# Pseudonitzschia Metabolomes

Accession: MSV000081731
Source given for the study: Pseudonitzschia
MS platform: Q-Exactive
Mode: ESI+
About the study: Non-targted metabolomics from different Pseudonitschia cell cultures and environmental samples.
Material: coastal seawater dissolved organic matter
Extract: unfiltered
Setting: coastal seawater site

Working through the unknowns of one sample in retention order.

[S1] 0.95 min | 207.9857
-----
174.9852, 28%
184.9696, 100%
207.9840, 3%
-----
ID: Likely inorganic or metal-containing ion.

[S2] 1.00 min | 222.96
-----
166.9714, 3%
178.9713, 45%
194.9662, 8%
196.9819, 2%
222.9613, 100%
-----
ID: Likely inorganic or metal-containing ion.

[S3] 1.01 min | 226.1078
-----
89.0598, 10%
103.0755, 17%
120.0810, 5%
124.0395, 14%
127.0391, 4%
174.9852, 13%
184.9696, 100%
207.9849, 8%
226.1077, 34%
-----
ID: Low-mass fragments fit 124.0395 C6H6NO2+, 120.0810 C8H10N+, 103.0755 C5H11O2+, 89.0598 C4H9O2+. Formula: undetermined. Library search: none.

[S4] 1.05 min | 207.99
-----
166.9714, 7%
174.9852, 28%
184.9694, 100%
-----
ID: Likely inorganic or metal-containing ion.

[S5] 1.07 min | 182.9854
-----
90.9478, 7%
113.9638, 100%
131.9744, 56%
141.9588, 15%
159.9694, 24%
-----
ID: Likely inorganic or metal-containing ion.

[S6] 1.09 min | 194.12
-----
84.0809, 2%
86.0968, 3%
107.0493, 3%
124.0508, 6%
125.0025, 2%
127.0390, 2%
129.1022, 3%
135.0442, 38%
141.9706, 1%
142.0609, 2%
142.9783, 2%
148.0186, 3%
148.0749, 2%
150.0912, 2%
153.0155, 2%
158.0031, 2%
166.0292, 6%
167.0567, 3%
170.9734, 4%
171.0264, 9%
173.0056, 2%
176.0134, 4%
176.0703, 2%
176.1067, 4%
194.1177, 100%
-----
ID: Low-mass fragments fit 86.0968 C5H12N+. Formula: undetermined. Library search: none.

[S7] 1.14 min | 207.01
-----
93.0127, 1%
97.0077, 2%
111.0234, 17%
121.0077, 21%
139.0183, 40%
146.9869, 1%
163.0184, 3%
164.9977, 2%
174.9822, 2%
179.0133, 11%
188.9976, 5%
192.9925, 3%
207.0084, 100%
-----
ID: Reads as calcium adduct ion (CaC10H5N3+).

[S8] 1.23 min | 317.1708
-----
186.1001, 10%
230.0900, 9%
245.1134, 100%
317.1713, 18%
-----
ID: Formula: undetermined. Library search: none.
